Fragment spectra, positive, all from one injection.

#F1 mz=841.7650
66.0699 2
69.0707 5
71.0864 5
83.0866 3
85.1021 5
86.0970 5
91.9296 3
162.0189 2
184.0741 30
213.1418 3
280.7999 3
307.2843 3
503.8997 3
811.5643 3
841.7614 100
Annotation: Fragments with one fitting formula: 86.0970 C5H12N+, 85.1021 C6H13+, 83.0866 C6H11+, 71.0864 C5H11+, 69.0707 C5H9+. tR 1033 s.

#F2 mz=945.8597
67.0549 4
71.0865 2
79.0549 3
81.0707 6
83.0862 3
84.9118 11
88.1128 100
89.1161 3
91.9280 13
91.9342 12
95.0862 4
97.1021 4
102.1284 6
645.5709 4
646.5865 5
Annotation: Best ion formula, uncertain: C60H114NO6+. The selected precursor is its M+1 isotope peak. tR 1027 s.

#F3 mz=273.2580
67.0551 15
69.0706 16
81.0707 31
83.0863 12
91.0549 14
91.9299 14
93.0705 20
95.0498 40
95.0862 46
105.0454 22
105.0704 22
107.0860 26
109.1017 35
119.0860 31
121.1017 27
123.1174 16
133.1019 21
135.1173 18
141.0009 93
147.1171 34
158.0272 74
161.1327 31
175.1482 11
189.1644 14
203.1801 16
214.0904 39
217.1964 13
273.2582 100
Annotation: Best ion formula, uncertain: C20H33+. tR 1036 s.
Peak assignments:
  273.2582 C20H33+ precursor
  217.1964 C16H25+
  203.1801 C15H23+
  189.1644 C14H21+
  175.1482 C13H19+
  161.1327 C12H17+
  147.1171 C11H15+
  135.1173 C10H15+
  133.1019 C10H13+
  123.1174 C9H15+
  121.1017 C9H13+
  119.0860 C9H11+
  109.1017 C8H13+
  107.0860 C8H11+
  105.0704 C8H9+
  95.0862 C7H11+
  93.0705 C7H9+
  91.0549 C7H7+
  83.0863 C6H11+
  81.0707 C6H9+
  69.0706 C5H9+
  67.0551 C5H7+

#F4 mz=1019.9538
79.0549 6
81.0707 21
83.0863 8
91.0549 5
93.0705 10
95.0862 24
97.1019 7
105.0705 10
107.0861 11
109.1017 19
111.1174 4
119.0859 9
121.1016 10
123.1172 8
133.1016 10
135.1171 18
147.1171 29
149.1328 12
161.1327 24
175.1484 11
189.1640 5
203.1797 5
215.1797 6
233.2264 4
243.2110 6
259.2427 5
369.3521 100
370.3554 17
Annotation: Fragments with one fitting formula: 121.1016 C9H13+, 119.0859 C9H11+, 109.1017 C8H13+, 107.0861 C8H11+, 105.0705 C8H9+, 97.1019 C7H13+, 95.0862 C7H11+, 93.0705 C7H9+, 91.0549 C7H7+, 83.0863 C6H11+, 81.0707 C6H9+, 79.0549 C6H7+. tR 1033 s.

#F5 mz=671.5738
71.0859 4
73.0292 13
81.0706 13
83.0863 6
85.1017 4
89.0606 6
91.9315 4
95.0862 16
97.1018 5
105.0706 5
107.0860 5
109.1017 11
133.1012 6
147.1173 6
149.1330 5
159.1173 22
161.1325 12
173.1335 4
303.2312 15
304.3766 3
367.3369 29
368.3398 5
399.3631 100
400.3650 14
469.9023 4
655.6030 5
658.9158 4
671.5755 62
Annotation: C45H76NaO2+; most likely C45H76O2 as [M+Na]+. No structure assigned. Likely class: Steroids and steroid derivatives. tR 1024 s.
Peak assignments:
  671.5755 C45H76NaO2+ precursor
  173.1335 C13H17+
  161.1325 C12H17+
  159.1173 C12H15+
  149.1330 C11H17+
  147.1173 C11H15+
  133.1012 C10H13+
  109.1017 C8H13+
  107.0860 C8H11+
  105.0706 C8H9+
  97.1018 C7H13+
  95.0862 C7H11+
  83.0863 C6H11+
  81.0706 C6H9+
  73.0292 C3H5O2+
  71.0859 C5H11+

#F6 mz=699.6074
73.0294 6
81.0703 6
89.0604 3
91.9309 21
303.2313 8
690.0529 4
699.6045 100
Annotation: Ion formula C47H80NaO2+; adduct and structure open. This scan alone may not settle the call. tR 1029 s.

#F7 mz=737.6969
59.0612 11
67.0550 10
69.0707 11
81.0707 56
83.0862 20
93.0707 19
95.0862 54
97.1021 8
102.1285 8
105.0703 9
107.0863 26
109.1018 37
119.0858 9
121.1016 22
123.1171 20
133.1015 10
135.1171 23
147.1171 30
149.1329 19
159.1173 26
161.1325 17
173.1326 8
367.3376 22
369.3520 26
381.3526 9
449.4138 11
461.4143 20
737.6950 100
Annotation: Fragments with one fitting formula: 121.1016 C9H13+, 109.1018 C8H13+, 107.0863 C8H11+, 105.0703 C8H9+, 102.1285 C6H16N+, 97.1021 C7H13+, 95.0862 C7H11+, 93.0707 C7H9+, 83.0862 C6H11+, 81.0707 C6H9+, 69.0707 C5H9+, 67.0550 C5H7+, 59.0612 C2H7N2+. tR 1037 s.

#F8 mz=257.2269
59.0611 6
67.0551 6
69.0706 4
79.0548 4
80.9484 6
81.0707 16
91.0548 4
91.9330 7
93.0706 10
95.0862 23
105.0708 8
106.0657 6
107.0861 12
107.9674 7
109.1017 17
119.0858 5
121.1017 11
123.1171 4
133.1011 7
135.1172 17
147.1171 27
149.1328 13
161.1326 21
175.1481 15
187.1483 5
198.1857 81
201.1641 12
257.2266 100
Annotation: Ion formula C19H29+; adduct and structure open. tR 1035 s.
Peak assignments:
  257.2266 C19H29+ precursor
  201.1641 C15H21+
  187.1483 C14H19+
  175.1481 C13H19+
  161.1326 C12H17+
  149.1328 C11H17+
  147.1171 C11H15+
  135.1172 C10H15+
  133.1011 C10H13+
  123.1171 C9H15+
  121.1017 C9H13+
  119.0858 C9H11+
  109.1017 C8H13+
  107.0861 C8H11+
  105.0708 C8H9+
  95.0862 C7H11+
  93.0706 C7H9+
  91.0548 C7H7+
  81.0707 C6H9+
  79.0548 C6H7+
  69.0706 C5H9+
  67.0551 C5H7+
Chance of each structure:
  CC12C=CCC1C1CC=C3CCCCC3(C)C1CC2 as [M+H]+ 0.21
  Androstenol, CC12C=CCC1C1CCC3CC(O)CCC3(C)C1CC2 as [M+H-H2O]+ 0.07
  Androstane-3,17-diol, CC12CCC3C(CCC4CC(O)CCC43C)C1CCC2O as [M+H-2H2O]+ 0.06
  CC12CCCC=C1CCC1C2CCC2(C)C(O)CCC12 as [M+H-H2O]+ 0.04
  none of these 0.62

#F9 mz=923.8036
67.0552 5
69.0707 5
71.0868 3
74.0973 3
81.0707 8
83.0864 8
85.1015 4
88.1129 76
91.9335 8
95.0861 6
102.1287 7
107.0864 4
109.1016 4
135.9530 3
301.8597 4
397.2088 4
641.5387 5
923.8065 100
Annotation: Best ion formula, uncertain: C58H108NaO6+. This scan alone may not settle the call. tR 1030 s.

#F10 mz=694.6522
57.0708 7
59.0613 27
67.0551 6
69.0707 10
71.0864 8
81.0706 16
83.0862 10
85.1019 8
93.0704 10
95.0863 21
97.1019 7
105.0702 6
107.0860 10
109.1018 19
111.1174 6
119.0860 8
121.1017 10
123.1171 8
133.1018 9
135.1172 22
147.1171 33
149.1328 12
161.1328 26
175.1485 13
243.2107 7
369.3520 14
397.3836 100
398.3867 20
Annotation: Tentatively SE 29:1/18:2, CCCCCC=CCC=CCCCCCCCC(=O)OC1CCC2(C)C(=CCC3C2CCC2(C)C(C(C)CCC(CC)C(C)C)CCC32)C1 or a related isomer (C47H80O2, [M+NH4]+). Likely class: Steroids and steroid derivatives. tR 1032 s.
Peak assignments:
  397.3836 C29H49+
  369.3520 C27H45+
  243.2107 C18H27+
  175.1485 C13H19+
  161.1328 C12H17+
  149.1328 C11H17+
  147.1171 C11H15+
  135.1172 C10H15+
  133.1018 C10H13+
  123.1171 C9H15+
  121.1017 C9H13+
  119.0860 C9H11+
  111.1174 C8H15+
  109.1018 C8H13+
  107.0860 C8H11+
  105.0702 C8H9+
  97.1019 C7H13+
  95.0863 C7H11+
  93.0704 C7H9+
  85.1019 C6H13+
  83.0862 C6H11+
  81.0706 C6H9+
  71.0864 C5H11+
  69.0707 C5H9+
  67.0551 C5H7+
  57.0708 C4H9+
Chance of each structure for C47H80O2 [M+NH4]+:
  SE 29:1/18:2, CCCCCC=CCC=CCCCCCCCC(=O)OC1CCC2(C)C(=CCC3C2CCC2(C)C(C(C)CCC(CC)C(C)C)CCC32)C1 0.51
  CCCCCC1CC1CC1CC1CCCCCCCC(=O)OC1CCC2(C)C(=CCC3C2CCC2(C)C(C(C)CCCC(C)C)CCC32)C1 0.03
  none of these 0.46

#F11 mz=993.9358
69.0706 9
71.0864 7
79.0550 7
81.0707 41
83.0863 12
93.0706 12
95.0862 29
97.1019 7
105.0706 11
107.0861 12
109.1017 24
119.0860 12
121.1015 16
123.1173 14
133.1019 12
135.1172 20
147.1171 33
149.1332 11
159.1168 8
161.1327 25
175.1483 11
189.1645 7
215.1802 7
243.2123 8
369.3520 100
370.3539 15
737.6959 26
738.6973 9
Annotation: Fragments with one fitting formula: 149.1332 C11H17+, 133.1019 C10H13+, 123.1173 C9H15+, 119.0860 C9H11+, 109.1017 C8H13+, 107.0861 C8H11+, 105.0706 C8H9+, 97.1019 C7H13+, 95.0862 C7H11+, 93.0706 C7H9+, 83.0863 C6H11+, 81.0707 C6H9+, 79.0550 C6H7+, 71.0864 C5H11+, 69.0706 C5H9+. tR 1037 s.

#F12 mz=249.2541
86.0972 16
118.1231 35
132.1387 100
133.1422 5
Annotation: Fragments with one fitting formula: 132.1387 C7H18NO+, 118.1231 C6H16NO+. tR 1034 s.

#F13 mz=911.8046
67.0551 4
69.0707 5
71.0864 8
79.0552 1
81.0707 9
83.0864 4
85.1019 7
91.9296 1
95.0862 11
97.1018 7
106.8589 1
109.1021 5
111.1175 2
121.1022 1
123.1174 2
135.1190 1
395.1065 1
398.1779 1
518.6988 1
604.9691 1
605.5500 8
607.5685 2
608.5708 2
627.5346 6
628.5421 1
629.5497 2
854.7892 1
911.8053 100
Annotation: C57H108NaO6+; most likely C57H108O6 as [M+Na]+. No structure assigned. tR 1037 s.
Peak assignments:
  911.8053 C57H108NaO6+ precursor
  627.5346 C39H72NaO4+
  123.1174 C9H15+
  121.1022 C9H13+
  111.1175 C8H15+
  109.1021 C8H13+
  97.1018 C7H13+
  95.0862 C7H11+
  85.1019 C6H13+
  83.0864 C6H11+
  81.0707 C6H9+
  79.0552 C6H7+
  71.0864 C5H11+
  69.0707 C5H9+
  67.0551 C5H7+

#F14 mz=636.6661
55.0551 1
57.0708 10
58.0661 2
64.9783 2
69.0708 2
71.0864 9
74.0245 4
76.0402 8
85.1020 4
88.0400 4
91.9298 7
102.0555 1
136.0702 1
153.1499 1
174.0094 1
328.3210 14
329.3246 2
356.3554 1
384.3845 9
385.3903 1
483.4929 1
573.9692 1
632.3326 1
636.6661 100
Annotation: Candidate ion formulas, none certain: C42H86NO2+ (82% of fragment height). Assuming C42H86NO2+: fragment formulas: 384.3845 C24H50NO2+, 356.3554 C22H46NO2+, 328.3210 C20H42NO2+, 102.0555 C4H8NO2+, 88.0400 C3H6NO2+, 85.1020 C6H13+, 76.0402 C2H6NO2+, 74.0245 C2H4NO2+, 71.0864 C5H11+, 69.0708 C5H9+, 58.0661 C3H8N+, 57.0708 C4H9+, 55.0551 C4H7+. tR 1031 s.

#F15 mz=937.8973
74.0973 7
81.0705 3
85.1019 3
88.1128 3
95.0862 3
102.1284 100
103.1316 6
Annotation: Fragments with one fitting formula: 102.1284 C6H16N+, 74.0973 C4H12N+. tR 1024 s.

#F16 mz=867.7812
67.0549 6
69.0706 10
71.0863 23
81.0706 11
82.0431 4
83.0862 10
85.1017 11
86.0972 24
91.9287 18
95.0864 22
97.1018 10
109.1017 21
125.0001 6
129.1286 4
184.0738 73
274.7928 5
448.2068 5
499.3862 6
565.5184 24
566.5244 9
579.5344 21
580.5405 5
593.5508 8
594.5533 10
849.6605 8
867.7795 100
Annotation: Fragments with one fitting formula: 109.1017 C8H13+, 97.1018 C7H13+, 95.0864 C7H11+, 86.0972 C5H12N+, 85.1017 C6H13+, 83.0862 C6H11+, 81.0706 C6H9+, 71.0863 C5H11+, 69.0706 C5H9+, 67.0549 C5H7+. tR 1034 s.

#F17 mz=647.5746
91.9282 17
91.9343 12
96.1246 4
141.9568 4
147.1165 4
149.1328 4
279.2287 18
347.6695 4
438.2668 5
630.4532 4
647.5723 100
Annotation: Ion formula C43H76NaO2+; adduct and structure open. This scan alone may not settle the call. tR 1036 s.

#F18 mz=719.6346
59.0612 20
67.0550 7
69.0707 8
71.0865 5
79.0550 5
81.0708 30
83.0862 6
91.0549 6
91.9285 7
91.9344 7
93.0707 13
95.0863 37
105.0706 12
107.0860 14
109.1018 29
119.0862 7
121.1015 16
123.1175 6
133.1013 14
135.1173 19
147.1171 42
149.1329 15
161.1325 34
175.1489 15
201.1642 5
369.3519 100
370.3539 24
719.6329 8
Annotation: Tentatively CCCCCc1oc(CCCCCCCCCCC(=O)OC2CCC3(C)C(=CCC4C3CCC3(C)C(C(C)CCCC(C)C)CCC43)C2)c(C)c1C or a related isomer (C49H82O3, [M+H]+). tR 1027 s.
Peak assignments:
  719.6329 C49H83O3+ precursor
  369.3519 C27H45+
  201.1642 C15H21+
  175.1489 C13H19+
  161.1325 C12H17+
  149.1329 C11H17+
  147.1171 C11H15+
  135.1173 C10H15+
  133.1013 C10H13+
  123.1175 C9H15+
  121.1015 C9H13+
  119.0862 C9H11+
  109.1018 C8H13+
  107.0860 C8H11+
  105.0706 C8H9+
  95.0863 C7H11+
  93.0707 C7H9+
  91.0549 C7H7+
  83.0862 C6H11+
  81.0708 C6H9+
  79.0550 C6H7+
  71.0865 C5H11+
  69.0707 C5H9+
  67.0550 C5H7+
Chance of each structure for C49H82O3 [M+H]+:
  CCCCCc1oc(CCCCCCCCCCC(=O)OC2CCC3(C)C(=CCC4C3CCC3(C)C(C(C)CCCC(C)C)CCC43)C2)c(C)c1C 0.22
  CCCc1oc(CCCCCCCCCCCCC(=O)OC2CCC3(C)C(=CCC4C3CCC3(C)C(C(C)CCCC(C)C)CCC43)C2)c(C)c1C 0.11
  none of these 0.67

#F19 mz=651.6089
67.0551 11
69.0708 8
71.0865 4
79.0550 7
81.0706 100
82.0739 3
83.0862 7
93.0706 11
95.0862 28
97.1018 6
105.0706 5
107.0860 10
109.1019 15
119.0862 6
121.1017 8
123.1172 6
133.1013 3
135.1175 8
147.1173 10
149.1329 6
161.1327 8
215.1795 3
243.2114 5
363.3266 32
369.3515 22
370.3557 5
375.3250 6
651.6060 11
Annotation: A weak lead: CE 18:1, C45H78O2, [M+H]+. tR 1034 s.
Peak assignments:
  651.6060 C45H79O2+ precursor
  375.3250 C25H43O2+
  369.3515 C27H45+
  363.3266 C24H43O2+
  243.2114 C18H27+
  161.1327 C12H17+
  149.1329 C11H17+
  147.1173 C11H15+
  135.1175 C10H15+
  123.1172 C9H15+
  121.1017 C9H13+
  119.0862 C9H11+
  109.1019 C8H13+
  107.0860 C8H11+
  105.0706 C8H9+
  97.1018 C7H13+
  95.0862 C7H11+
  93.0706 C7H9+
  83.0862 C6H11+
  81.0706 C6H9+
  79.0550 C6H7+
  71.0865 C5H11+
  69.0708 C5H9+
  67.0551 C5H7+

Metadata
Species: Homo sapiens
Mass spectrometer: Q-Exactive
Preparation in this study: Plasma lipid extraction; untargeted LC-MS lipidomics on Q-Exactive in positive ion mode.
Material: plasma
Clinical group: normal control
Method: positive mode LC-MS, Q-Exactive
Title: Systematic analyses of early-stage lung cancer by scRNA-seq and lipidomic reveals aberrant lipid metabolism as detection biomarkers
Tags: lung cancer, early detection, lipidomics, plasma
